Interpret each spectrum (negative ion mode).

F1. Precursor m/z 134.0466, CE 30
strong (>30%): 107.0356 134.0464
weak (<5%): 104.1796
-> Likely formula C5H5N5 ([M-H]-, ion C5H4N5-). A better scan would help confirm this. Elutes at 14.3 min.
Peak formulas, by exact mass: m/z 134.0464 precursor; m/z 107.0356 C4H3N4- (HCN lost)
Candidates for C5H5N5 [M-H]-, with the chance of each: Adenine, Nc1nc[nH]c2ncnc1-2, p=0.39; 1H-Pyrazolo[3,4-d]pyrimidin-4-amine, Nc1ncnc2[nH]ncc12, p=0.11; other, p=0.50

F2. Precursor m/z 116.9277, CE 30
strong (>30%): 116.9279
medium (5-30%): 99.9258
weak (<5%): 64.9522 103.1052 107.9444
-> Likely inorganic or metal-containing ion. Elutes at 14.8 min.

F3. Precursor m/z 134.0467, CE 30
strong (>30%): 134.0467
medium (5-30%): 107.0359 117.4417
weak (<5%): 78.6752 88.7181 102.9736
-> [M-H]- of C5H5N5; best candidate, uncertain: Adenine, Nc1nc[nH]c2ncnc1-2. Elutes at 15.1 min.
Peak formulas, by exact mass: m/z 134.0467 precursor; m/z 107.0359 C4H3N4- (HCN lost)
Candidates for C5H5N5 [M-H]-, with the chance of each: Adenine, Nc1nc[nH]c2ncnc1-2, p=0.67; 1,6-dihydroimidazo[4,5-e][1,2,4]triazepine, C1=NNC=Nc2nc[nH]c21, p=0.06; 2-Aminopurine, Nc1ncc2[nH]cnc2n1, p=0.05; other, p=0.22

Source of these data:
Acquired on: Thermo Q Exactive HF hybrid Orbitrap
Sample: run type: pooled QC; chromatography: HILIC; XBridge BEH Amide (100 x 2.1mm,2.5um); material: HEK cells
Study: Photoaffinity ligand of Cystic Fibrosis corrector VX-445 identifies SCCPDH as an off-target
